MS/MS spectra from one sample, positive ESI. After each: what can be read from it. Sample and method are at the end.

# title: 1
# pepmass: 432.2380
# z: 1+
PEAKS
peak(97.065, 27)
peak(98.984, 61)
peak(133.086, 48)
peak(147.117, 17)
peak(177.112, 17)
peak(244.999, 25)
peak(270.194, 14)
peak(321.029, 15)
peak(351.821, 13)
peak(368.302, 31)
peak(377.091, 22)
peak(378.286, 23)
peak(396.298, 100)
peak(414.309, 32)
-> Small ions: 147.117 C11H15+, 133.086 C6H13O3+, 97.065 C6H9O+. tR 4.1 min.

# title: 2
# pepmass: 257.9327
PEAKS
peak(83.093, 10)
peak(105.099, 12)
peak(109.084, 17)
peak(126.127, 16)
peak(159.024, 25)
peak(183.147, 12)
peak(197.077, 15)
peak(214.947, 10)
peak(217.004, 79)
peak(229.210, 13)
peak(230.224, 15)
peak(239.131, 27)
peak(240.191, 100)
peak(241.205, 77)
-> No annotation. tR 4.1 min.

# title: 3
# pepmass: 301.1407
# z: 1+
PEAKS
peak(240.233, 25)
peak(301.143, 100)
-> Composition C16H22NaO4+; not identified further. This ion alone may not settle the call. tR 4.3 min.

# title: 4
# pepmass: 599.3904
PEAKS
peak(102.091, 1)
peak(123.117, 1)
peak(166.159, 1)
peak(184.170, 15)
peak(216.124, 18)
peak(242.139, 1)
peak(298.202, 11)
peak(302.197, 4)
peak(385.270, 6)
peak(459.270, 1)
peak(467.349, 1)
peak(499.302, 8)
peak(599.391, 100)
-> Small ions: 123.117 C9H15+, 102.091 C5H12NO+. Tentative formulas, best first: C31H55N2O9+ 0.27. tR 4.5 min.

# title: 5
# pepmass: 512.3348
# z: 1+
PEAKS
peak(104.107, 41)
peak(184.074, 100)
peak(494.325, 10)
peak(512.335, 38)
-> A weak lead: LPC 16:0;O, C24H50NO8P, [M+H]+. Estimated probability 0.99. tR 3.7 min.
Annotated peaks: 104.107 C5H14NO+; 184.074 C5H15NO4P+; 494.325 C24H49NO7P+ (H2O lost); 512.335 C24H51NO8P+ (precursor)

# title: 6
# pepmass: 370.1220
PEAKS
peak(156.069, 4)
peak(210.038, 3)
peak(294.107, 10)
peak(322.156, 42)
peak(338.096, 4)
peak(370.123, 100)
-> Losses from the precursor: CH4O to 338.096. Tentative formulas, best first: C19H20N3O3S+ 0.65. The first would be C19H19N3O3S as [M+H]+. Under C19H20N3O3S+: fragments: 338.096 C18H16N3O2S+, 322.156 C19H20N3O2+, 294.107 C17H16N3S+, 210.038 C13H8NS+. tR 3.3 min.

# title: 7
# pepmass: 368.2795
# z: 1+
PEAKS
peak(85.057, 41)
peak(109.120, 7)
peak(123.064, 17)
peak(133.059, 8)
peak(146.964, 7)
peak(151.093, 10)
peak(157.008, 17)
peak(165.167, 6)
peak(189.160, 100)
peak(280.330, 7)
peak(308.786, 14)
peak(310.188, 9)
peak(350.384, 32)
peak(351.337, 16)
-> Composition C21H38NO4+; not identified further. A better scan would help confirm this. Some main peaks are unassigned, so the spectrum may be mixed. tR 4.1 min.

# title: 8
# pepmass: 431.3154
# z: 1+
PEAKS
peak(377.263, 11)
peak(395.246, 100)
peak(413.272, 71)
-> Composition C27H43O4+; not identified further. A better scan would help confirm this. Some main peaks are unassigned, so the spectrum may be mixed. tR 3.9 min.

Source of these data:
Instrument: LTQ Velos ETD
Run type: pooled QC
Method: LC-MS/MS lipidomics positive mode
Study: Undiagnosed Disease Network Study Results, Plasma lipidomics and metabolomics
